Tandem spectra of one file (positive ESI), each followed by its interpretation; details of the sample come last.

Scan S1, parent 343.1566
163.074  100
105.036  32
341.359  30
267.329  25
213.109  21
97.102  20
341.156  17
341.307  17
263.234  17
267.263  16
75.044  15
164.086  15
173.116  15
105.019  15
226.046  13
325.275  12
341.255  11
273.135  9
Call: Best ion formula, uncertain: C20H23O5+. This scan alone may not settle the call. Some main peaks are unassigned, so the spectrum may be mixed. Eluted at 8.5 min.

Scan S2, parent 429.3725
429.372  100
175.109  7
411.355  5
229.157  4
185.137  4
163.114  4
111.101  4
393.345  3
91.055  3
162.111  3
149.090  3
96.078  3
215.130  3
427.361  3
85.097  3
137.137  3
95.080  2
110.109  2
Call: Best ion formula, uncertain: C29H49O2+. Eluted at 8.6 min.

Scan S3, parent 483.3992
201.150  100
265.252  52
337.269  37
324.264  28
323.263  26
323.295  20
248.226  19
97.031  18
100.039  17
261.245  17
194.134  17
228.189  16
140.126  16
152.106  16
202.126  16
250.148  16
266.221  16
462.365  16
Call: Best ion formula, uncertain: C29H55O5+. This scan alone may not settle the call. Some main peaks are unassigned, so the spectrum may be mixed. Eluted at 8.6 min.

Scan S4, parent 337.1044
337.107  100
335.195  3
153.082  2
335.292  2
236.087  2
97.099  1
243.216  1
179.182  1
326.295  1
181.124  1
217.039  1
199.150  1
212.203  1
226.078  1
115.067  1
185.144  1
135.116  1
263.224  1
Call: Best ion formula, uncertain: C18H18NaO5+. This spectrum alone may not be enough to confirm it. Eluted at 8.6 min.

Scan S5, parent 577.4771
277.215  100 (C18H29O2+)
293.210  72 (C18H29O3+)
295.228  54 (C18H31O3+)
265.250  30 (C18H33O+)
294.206  25
95.084  24 (C7H11+)
575.469  24
135.118  23 (C10H15+)
151.114  23 (C10H15O+)
259.199  22
151.101  21
293.132  18
296.223  17
278.211  16
189.115  16
261.111  16
575.421  16
135.076  16
Call: Best ion formula, uncertain: C36H65O5+. This scan alone may not settle the call. Estimated probability 0.79. Eluted at 8.6 min.

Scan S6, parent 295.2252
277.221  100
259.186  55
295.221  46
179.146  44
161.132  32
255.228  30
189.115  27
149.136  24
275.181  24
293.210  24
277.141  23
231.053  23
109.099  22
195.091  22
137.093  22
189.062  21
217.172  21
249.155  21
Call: Best ion formula, uncertain: C18H31O3+. This scan alone may not settle the call. Some main peaks are unassigned, so the spectrum may be mixed. Eluted at 8.7 min.

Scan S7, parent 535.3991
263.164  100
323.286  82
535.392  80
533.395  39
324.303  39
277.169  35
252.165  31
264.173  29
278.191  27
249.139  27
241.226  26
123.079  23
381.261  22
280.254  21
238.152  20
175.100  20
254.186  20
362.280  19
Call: Best ion formula, uncertain: C30H56NaO6+. Another ion of the same compound would help confirm this. Some main peaks are unassigned, so the spectrum may be mixed. Eluted at 8.7 min.

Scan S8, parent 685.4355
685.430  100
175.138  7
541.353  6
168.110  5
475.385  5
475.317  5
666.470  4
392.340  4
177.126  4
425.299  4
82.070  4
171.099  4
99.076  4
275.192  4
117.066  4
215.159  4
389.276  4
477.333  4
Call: Composition C42H63NaO4P+; not identified further. Another ion of the same compound would help confirm this. Eluted at 8.7 min.

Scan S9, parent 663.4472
495.267  100 (C30H40O4P+)
439.205  65 (C26H32O4P+)
551.325  47 (C34H48O4P+)
327.064  34
383.146  34
607.378  34
440.215  28
496.236  27
328.075  24
495.192  21
552.338  20
496.271  19
439.143  18
380.283  16
661.461  15
307.103  15
265.136  13
323.284  13
Call: Best ion formula, uncertain: C42H64O4P+. Estimated probability 0.59. Eluted at 8.7 min.
Candidates for C42H63O4P [M+H]+, with the chance of each: Tris(2,4-di-tert-butylphenyl)phosphate, CC(C)(C)c1ccc(OP(=O)(Oc2ccc(C(C)(C)C)cc2C(C)(C)C)Oc2ccc(C(C)(C)C)cc2C(C)(C)C)c(C(C)(C)C)c1, p=13%; other, p=87%

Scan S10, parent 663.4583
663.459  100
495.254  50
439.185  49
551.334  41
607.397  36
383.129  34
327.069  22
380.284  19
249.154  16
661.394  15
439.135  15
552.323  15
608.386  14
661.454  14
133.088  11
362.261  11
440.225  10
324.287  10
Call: Best ion formula, uncertain: C42H64O4P+. This scan alone may not settle the call. Some main peaks are unassigned, so the spectrum may be mixed. Eluted at 8.8 min.

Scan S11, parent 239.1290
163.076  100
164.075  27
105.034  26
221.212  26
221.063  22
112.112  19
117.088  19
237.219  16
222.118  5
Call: Composition C13H19O4+; not identified further. This scan alone may not settle the call. Eluted at 8.8 min.

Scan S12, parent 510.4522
210.184  100 (C13H24NO+)
228.198  48 (C13H26NO2+)
492.435  34
211.187  26
246.202  22
228.158  16 (C12H22NO3+)
210.157  13
213.150  12 (C12H21O3+)
229.199  12
493.454  11
337.265  10
277.216  8 (C18H29O2+)
229.139  7
295.180  7
393.261  7
253.166  7
152.064  7
237.221  7 (C16H29O+)
Call: Best ion formula, uncertain: C31H60NO4+. This scan alone may not settle the call. Estimated probability 0.78. Eluted at 8.8 min.

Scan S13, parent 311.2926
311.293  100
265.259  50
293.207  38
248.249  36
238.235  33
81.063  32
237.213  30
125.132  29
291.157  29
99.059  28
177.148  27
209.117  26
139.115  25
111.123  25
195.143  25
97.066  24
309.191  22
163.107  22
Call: Best ion formula, uncertain: C20H39O2+. May be an in-source fragment. Some main peaks are unassigned, so the spectrum may be mixed. Eluted at 8.8 min.

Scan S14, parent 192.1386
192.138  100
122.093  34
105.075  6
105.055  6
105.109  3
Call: Composition C12H18NO+; not identified further. This scan alone may not settle the call. Eluted at 8.8 min.

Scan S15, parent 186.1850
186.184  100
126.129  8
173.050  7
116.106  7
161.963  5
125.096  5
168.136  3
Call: Best ion formula, uncertain: C11H24NO+. Eluted at 8.9 min.

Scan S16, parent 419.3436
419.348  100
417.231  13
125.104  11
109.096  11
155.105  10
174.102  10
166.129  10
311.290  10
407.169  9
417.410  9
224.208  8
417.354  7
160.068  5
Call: Best ion formula, uncertain: C25H48NaO3+. Another ion of the same compound would help confirm this. Eluted at 8.9 min.

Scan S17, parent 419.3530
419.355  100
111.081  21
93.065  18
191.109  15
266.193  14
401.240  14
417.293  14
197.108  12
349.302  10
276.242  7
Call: Best ion formula, uncertain: C27H47O3+. This scan alone may not settle the call. Eluted at 8.9 min.

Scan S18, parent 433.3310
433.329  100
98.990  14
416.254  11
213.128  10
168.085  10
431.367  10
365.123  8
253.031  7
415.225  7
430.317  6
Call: Best ion formula, uncertain: C27H45O4+. This scan alone may not settle the call. Eluted at 8.9 min.

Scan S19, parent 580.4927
580.495  100 (C35H66NO5+ (precursor))
240.194  80 (C14H26NO2+)
298.236  46 (C17H32NO3+)
323.293  30 (C21H39O2+)
241.198  26
170.119  18 (C9H16NO2+)
324.290  15 (C20H38NO2+)
316.245  14 (C17H34NO4+)
277.211  11
577.392  10
300.219  10 (C16H30NO4+)
152.080  8
578.445  8
349.245  7
577.501  7
123.108  7
409.280  6
267.156  6
Call: Best ion formula, uncertain: C35H66NO5+. Estimated probability 0.59. Eluted at 8.9 min.

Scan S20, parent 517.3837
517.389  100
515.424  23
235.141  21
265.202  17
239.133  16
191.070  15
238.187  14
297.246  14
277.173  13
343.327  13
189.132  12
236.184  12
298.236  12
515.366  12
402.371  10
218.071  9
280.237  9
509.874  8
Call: Best ion formula, uncertain: C30H54NaO5+. This scan alone may not settle the call. Eluted at 8.9 min.

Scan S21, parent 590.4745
590.479  100 (C36H64NO5+ (precursor))
308.224  18 (C18H30NO3+)
337.270  10
211.134  9 (C12H19O3+)
136.112  9 (C9H14N+)
290.197  8 (C14H28NO5+)
297.277  8 (C19H37O2+)
293.215  8
290.220  8
192.139  7 (C12H18NO+)
323.286  6
588.442  5
210.151  5
326.236  5 (C18H32NO4+)
246.225  5
279.227  5
121.105  5
295.229  5
Call: Best ion formula, uncertain: C36H64NO5+. Estimated probability 0.54. Eluted at 9.0 min.

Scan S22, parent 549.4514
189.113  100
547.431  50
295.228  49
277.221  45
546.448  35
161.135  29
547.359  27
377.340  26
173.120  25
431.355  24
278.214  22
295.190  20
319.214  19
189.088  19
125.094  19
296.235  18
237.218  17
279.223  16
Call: Best ion formula, uncertain: C32H62NaO5+. Another ion of the same compound would help confirm this. Eluted at 9.0 min.

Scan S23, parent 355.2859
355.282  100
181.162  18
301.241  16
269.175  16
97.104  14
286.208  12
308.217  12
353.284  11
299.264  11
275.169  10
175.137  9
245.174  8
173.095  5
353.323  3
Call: Best ion formula, uncertain: C21H39O4+. This scan alone may not settle the call. Eluted at 9.0 min.

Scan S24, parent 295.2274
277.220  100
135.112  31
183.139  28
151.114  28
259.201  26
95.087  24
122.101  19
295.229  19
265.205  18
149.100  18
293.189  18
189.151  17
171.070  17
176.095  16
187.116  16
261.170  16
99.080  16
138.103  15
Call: Best ion formula, uncertain: C18H31O3+. Eluted at 9.1 min.

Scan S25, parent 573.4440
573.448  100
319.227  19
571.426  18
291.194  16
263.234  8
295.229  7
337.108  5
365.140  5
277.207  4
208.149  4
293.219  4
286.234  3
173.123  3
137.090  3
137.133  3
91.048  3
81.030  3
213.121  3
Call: Best ion formula, uncertain: C34H62NaO5+. Another ion of the same compound would help confirm this. Eluted at 9.1 min.

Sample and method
Organism or sample type: Homo sapiens
MS platform: maXis
Study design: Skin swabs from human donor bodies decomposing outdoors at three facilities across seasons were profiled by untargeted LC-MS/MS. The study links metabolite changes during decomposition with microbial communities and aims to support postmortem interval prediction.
Extract: 80% methanol
Method: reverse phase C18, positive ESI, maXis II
Material: skin swab
Clinical group: deceased
Treatment: decomposition of donor body outdoors
Title: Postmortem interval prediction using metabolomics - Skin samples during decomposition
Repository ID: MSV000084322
